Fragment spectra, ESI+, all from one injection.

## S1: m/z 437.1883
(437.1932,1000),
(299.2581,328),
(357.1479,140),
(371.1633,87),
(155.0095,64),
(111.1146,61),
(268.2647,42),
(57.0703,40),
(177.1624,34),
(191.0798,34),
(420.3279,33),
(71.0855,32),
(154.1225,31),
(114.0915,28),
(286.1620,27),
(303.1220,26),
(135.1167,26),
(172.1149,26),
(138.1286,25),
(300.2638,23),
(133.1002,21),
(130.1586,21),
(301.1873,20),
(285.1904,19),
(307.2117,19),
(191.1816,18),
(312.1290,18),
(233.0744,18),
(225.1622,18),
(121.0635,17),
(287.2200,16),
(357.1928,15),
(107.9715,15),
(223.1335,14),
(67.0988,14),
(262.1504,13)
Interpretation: Low-mass fragments fit 138.1286 C9H16N+, 135.1167 C10H15+, 130.1586 C8H20N+, 114.0915 C6H12NO+, 71.0855 C5H11+, 57.0703 C4H9+. tR 23.1 min.

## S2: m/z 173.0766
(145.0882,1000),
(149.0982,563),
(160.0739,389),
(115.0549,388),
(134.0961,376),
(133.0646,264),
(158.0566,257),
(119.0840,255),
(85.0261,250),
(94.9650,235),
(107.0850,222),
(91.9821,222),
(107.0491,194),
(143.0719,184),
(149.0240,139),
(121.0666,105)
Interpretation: Unassigned. tR 23.0 min.

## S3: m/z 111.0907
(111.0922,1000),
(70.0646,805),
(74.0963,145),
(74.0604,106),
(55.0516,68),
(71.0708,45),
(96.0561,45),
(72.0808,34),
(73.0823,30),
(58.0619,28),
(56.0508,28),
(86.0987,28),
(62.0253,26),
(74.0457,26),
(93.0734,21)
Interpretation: Tentative composition C6H11N2+. This spectrum alone may not be enough to confirm it. tR 23.1 min.
Peaks: 70.0646 C4H8N+ (loss of C2H3N) | 72.0808 C4H10N+ (loss of C2HN) | 111.0922 C6H11N2+ precursor

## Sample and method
Species: Streptomyces sp.
Strain: CBMAI 2043
Material: mycelium
Dataset: Endophytic Streptomyces sp. CBMAI 2043
Tags: Streptomyces, endophytic, Citrus
